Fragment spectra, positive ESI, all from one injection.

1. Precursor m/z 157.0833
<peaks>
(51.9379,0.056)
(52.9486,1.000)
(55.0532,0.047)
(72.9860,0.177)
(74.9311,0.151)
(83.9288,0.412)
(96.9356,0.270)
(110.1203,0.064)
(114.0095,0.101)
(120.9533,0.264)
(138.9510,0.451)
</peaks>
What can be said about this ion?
Likely inorganic or metal-containing ion.

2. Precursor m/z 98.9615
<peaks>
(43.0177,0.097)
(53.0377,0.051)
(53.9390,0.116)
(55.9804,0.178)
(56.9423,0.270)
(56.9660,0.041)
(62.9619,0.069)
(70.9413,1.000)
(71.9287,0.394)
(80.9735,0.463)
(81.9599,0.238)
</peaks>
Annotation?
Likely inorganic or metal-containing ion.

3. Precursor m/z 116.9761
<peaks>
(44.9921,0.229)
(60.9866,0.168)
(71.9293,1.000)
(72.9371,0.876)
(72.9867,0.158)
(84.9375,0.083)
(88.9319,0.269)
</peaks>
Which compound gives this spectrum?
Likely inorganic or metal-containing ion.

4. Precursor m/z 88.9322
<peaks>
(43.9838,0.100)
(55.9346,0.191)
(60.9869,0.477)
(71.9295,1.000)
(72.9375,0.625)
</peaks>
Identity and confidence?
Likely inorganic or metal-containing ion.

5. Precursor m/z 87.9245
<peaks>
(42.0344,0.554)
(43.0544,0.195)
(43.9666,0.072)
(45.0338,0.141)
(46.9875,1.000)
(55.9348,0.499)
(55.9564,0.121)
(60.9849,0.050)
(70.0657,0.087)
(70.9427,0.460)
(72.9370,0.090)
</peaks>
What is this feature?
Likely inorganic or metal-containing ion.

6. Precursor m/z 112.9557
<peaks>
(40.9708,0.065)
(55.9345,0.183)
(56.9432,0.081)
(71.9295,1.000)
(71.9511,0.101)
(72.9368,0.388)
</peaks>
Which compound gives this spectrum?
Likely inorganic or metal-containing ion.

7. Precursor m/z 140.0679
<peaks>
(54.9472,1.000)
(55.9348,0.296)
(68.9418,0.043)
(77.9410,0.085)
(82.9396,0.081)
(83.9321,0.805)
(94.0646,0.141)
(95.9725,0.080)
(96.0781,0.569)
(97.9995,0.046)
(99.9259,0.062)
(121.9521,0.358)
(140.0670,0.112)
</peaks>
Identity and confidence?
Neutral losses: CO2 to 96.0781.

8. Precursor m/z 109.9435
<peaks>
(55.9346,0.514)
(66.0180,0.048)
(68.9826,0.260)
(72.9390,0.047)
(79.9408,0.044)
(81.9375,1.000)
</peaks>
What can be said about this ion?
Likely inorganic or metal-containing ion.

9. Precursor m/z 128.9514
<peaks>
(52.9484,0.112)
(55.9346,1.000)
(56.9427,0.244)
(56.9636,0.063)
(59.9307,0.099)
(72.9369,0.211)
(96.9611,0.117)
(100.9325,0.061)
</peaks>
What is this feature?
Likely inorganic or metal-containing ion.

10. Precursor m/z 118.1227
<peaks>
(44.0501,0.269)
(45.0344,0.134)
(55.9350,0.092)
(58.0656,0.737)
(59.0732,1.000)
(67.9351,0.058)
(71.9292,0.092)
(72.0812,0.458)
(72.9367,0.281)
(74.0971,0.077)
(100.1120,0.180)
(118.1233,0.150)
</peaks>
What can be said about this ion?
Likely N,N-Diethylethanolamine, CCN(CC)CCO (C6H15NO, [M+H]+). Class: Organonitrogen compounds.
Ranked candidates for C6H15NO [M+H]+: 0.83 N,N-Diethylethanolamine, CCN(CC)CCO; 0.17 none of these
Peaks: 44.0501 C2H6N+; 58.0656 C3H8N+; 72.0812 C4H10N+; 74.0971 C4H12N+; 100.1120 C6H14N+; 118.1233 C6H16NO+ precursor

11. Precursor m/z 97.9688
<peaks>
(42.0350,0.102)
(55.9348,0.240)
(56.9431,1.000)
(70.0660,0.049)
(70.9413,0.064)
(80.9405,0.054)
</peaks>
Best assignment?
Likely inorganic or metal-containing ion.

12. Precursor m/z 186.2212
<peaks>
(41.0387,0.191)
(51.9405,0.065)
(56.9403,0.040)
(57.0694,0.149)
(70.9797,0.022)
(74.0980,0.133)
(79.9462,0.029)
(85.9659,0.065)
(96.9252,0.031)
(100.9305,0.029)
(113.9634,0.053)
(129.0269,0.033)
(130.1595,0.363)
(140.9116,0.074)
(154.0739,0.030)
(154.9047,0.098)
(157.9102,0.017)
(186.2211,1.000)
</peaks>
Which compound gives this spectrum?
Ion formula probably C12H28N+. This spectrum alone may not be enough to confirm it.
Peaks: 41.0387 C3H5+; 57.0694 C4H9+; 130.1595 C8H20N+; 186.2211 C12H28N+ precursor

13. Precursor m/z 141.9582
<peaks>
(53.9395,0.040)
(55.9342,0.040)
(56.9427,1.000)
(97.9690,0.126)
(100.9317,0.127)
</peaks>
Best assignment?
Likely inorganic or metal-containing ion.

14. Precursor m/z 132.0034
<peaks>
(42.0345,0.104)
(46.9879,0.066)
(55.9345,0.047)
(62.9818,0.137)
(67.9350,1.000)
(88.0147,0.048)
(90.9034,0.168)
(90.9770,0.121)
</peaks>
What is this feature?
Likely inorganic or metal-containing ion.

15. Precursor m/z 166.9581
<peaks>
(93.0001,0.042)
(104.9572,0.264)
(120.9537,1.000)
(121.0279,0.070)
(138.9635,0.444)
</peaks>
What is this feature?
Likely inorganic or metal-containing ion.

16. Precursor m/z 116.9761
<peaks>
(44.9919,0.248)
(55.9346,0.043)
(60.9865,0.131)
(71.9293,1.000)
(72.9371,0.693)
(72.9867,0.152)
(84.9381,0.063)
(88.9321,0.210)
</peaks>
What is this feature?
Likely inorganic or metal-containing ion.

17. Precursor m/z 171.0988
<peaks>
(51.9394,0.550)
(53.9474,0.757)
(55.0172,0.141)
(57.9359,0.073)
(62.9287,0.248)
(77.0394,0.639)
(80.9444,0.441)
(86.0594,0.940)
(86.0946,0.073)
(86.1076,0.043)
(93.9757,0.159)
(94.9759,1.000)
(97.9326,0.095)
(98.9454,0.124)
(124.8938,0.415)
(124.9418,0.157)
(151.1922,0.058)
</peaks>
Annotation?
Unassigned.

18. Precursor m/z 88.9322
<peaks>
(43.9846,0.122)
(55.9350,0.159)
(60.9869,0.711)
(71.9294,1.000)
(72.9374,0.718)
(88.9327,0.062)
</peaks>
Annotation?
Likely inorganic or metal-containing ion.

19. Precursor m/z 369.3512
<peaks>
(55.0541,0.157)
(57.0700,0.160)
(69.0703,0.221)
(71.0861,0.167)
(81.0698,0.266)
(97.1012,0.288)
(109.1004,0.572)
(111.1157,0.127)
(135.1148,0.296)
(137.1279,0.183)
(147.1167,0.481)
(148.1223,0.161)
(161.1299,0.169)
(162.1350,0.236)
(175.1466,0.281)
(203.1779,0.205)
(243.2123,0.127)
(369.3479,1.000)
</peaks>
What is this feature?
Small ions: 147.1167 C11H15+, 109.1004 C8H13+, 97.1012 C7H13+, 81.0698 C6H9+, 69.0703 C5H9+, 57.0700 C4H9+, 55.0541 C4H7+.

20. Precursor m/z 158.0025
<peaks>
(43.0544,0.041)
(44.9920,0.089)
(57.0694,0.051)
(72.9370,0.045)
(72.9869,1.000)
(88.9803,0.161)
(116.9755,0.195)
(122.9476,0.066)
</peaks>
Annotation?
Likely inorganic or metal-containing ion.

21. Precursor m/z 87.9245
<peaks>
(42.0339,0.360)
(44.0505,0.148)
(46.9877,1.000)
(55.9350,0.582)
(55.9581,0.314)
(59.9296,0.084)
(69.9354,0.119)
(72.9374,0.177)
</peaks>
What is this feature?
Likely inorganic or metal-containing ion.

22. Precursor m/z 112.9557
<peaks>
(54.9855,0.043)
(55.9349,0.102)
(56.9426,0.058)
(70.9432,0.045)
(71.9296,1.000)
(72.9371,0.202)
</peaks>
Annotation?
Likely inorganic or metal-containing ion.

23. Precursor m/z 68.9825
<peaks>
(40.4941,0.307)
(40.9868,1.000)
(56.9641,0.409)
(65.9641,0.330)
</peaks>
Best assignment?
Likely inorganic or metal-containing ion.

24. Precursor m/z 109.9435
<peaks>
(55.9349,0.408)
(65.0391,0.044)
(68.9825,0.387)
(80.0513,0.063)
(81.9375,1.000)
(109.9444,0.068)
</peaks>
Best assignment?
Likely inorganic or metal-containing ion.

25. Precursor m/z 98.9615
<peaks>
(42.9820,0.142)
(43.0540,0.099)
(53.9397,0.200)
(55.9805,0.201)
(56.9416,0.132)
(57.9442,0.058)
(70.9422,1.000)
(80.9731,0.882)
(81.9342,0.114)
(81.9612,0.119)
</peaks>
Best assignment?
Likely inorganic or metal-containing ion.

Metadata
Organism: Homo sapiens
Acquired on: 6545 Q-TOF LC/MS
Study: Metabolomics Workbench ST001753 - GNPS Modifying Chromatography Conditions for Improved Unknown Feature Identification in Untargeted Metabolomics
